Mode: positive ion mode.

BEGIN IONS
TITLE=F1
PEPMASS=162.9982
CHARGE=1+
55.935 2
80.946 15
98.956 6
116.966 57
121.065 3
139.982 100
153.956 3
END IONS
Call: Reads as inorganic or metal-containing ion. Elutes at 28 s.

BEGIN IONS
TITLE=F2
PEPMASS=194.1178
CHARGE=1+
57.034 2
58.066 25 C3H8N+
86.054 2
98.883 2
107.050 4 C7H7O+ loss of C4H9NO
109.101 2
114.971 2
116.966 4
118.954 2
134.024 3
135.044 79 C8H7O2+ loss of C3H9N
139.982 2
141.971 10
142.979 2
149.060 7 C9H9O2+ loss of C2H7N
158.099 3
166.085 2
166.946 2
170.974 8
170.997 11
184.956 4
188.925 2
188.990 2
189.061 2
194.118 100 precursor
END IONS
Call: C11H16NO2+; most likely C11H15NO2 as [M+H]+. No structure assigned. This scan alone may not settle the call. Elutes at 30 s.

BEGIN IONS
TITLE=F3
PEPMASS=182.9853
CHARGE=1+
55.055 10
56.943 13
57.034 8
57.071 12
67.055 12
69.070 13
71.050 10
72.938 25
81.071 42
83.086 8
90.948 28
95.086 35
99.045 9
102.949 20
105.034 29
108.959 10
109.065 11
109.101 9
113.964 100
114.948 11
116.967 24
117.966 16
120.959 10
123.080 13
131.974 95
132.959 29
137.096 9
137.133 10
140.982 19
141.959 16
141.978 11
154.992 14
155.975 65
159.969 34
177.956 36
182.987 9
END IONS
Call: Reads as iron adduct ion (FeC5H7N2O2+). Elutes at 24 s.

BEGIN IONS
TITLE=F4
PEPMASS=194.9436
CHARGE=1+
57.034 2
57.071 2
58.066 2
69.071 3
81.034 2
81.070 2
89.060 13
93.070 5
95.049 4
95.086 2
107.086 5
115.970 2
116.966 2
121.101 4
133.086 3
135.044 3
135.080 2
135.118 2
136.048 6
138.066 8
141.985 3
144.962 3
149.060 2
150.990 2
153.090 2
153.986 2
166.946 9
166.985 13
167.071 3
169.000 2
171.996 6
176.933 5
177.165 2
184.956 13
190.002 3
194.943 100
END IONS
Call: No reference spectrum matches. Formula: undetermined. Neutral losses: H2O to 176.933. Elutes at 38 s.

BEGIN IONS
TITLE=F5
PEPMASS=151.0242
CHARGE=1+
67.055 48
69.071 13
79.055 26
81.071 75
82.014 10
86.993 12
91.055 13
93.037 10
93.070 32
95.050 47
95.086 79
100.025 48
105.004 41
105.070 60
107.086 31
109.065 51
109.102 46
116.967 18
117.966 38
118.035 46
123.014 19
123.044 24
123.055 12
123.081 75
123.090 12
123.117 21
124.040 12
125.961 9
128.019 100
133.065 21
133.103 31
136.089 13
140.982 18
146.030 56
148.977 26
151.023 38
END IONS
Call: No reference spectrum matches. Formula: undetermined. Elutes at 25 s.

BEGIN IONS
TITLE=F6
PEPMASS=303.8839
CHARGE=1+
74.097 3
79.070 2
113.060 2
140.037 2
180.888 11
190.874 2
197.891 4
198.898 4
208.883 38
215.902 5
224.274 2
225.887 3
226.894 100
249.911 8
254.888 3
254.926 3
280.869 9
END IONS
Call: Reads as inorganic or metal-containing ion. Elutes at 29 s.

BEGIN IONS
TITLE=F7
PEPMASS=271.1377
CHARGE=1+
68.050 1
69.070 1
81.070 3 C6H9+
82.027 11 C2H5NNaO+
95.086 2 C7H11+
108.042 2
110.022 2
113.964 1
125.069 4 C4H10N2NaO+
127.048 8 C3H8N2NaO2+
137.133 2
150.052 3 C6H9NNaO2+
155.106 1
159.061 2
167.066 2
167.079 11 C6H12N2NaO2+
169.058 48 C5H10N2NaO3+
183.138 2
184.106 9 C6H15N3NaO2+ loss of C3H5NO2
185.076 3
185.092 2 C8H13N2O3+ loss of CH7N2NaO
186.954 1
205.899 2
212.124 2
219.890 2
221.894 2
224.199 2
225.901 1
229.001 3
236.100 4
237.900 4
247.884 3
253.126 2
254.111 40 C9H17N3NaO4+ loss of NH3
259.873 2
271.137 100 precursor
END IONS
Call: [M+Na]+ of C9H20N4O4, probably Negamycin, CN(CC(=O)O)NC(=O)CC(N)CC(O)CN. Likely class: Carboxylic acids and derivatives. Elutes at 34 s.
Structure candidates for C9H20N4O4 [M+Na]+, most likely first: Negamycin, CN(CC(=O)O)NC(=O)CC(N)CC(O)CN: 0.74 | none of these: 0.26

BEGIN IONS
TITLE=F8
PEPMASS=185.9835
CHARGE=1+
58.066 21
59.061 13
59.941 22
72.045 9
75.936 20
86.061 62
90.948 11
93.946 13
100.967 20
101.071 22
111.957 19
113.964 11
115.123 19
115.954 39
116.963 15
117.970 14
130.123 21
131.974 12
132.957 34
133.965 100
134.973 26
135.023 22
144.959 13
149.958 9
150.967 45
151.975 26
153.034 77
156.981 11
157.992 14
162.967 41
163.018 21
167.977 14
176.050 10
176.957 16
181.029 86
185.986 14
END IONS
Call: Reads as inorganic or metal-containing ion. Elutes at 34 s.

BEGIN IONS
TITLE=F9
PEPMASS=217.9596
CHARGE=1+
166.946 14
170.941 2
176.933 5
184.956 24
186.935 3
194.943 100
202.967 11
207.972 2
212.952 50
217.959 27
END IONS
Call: Reads as inorganic or metal-containing ion. Elutes at 38 s.

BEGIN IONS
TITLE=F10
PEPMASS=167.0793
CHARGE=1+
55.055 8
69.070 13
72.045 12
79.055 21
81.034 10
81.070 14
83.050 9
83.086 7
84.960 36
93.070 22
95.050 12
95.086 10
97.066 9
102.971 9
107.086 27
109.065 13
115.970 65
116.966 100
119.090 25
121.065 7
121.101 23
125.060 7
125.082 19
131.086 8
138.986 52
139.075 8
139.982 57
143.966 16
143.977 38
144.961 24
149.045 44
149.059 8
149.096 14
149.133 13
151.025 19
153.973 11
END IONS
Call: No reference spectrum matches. Formula: undetermined. By mass alone: 125.082 C5H9N4+. Elutes at 35 s.

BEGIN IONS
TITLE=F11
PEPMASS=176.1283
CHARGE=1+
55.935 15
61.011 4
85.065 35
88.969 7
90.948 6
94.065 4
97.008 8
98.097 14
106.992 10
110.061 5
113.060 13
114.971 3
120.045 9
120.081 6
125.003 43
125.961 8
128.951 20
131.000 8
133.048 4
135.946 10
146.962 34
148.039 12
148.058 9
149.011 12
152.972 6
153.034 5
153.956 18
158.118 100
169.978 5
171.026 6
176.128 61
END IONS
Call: Ion formula C8H18NO3+; adduct and structure open. This scan alone may not settle the call. Elutes at 37 s.

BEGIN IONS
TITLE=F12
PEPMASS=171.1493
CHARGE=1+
55.055 10 C4H7+
69.070 3
72.045 90 C3H6NO+ loss of C6H13N
83.086 26 C6H11+ loss of C3H8N2O
89.071 100 C3H9N2O+ loss of C6H10
116.966 3
125.961 3
148.977 10
171.149 89 precursor
END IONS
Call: C9H19N2O+; most likely C9H18N2O as [M+H]+. No structure assigned. Elutes at 26 s.
Structure candidates for C9H18N2O [M+H]+, most likely first: 3-Cyclohexyl-1,1-dimethylurea, CN(C)C(=O)NC1CCCCC1: 0.14 | none of these: 0.86

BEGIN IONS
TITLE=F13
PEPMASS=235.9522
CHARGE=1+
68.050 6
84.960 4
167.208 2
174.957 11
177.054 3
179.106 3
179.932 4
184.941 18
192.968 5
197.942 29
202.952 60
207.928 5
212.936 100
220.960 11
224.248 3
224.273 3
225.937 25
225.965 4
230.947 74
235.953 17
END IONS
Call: Reads as inorganic or metal-containing ion. Elutes at 32 s.

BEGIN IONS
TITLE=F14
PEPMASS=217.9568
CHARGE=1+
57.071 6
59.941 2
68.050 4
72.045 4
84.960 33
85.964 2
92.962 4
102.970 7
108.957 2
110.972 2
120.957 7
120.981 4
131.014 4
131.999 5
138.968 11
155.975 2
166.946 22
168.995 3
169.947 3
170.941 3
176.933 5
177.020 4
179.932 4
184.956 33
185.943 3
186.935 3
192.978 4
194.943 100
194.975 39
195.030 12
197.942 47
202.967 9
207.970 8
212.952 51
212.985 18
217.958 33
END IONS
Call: Reads as inorganic or metal-containing ion. Elutes at 31 s.

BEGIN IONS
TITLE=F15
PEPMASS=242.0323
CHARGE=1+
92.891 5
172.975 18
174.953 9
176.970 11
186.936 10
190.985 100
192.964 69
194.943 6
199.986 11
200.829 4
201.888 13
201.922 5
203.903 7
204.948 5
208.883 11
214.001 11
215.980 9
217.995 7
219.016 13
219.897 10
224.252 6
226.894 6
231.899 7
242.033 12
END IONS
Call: Reads as inorganic or metal-containing ion. Elutes at 26 s.

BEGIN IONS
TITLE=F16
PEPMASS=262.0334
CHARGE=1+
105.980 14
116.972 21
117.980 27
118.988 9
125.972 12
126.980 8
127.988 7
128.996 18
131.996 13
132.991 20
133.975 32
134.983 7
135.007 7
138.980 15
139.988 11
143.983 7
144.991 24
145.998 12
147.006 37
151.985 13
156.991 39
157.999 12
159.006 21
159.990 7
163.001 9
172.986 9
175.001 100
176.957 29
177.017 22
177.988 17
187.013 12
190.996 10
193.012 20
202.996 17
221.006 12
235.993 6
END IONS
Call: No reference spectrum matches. Formula: undetermined. Neutral losses: C5H7NO3 to 132.991. Elutes at 36 s.

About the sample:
MS platform: Q Exactive HF
Preparation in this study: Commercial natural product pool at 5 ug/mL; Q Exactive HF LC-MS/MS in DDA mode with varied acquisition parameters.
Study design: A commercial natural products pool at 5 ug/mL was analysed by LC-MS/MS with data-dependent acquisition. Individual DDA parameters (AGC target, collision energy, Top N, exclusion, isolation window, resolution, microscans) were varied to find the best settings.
Material: commercial natural products pool
Dose: 5 ug/mL
Method: DDA, AGC target 5E5
Dataset: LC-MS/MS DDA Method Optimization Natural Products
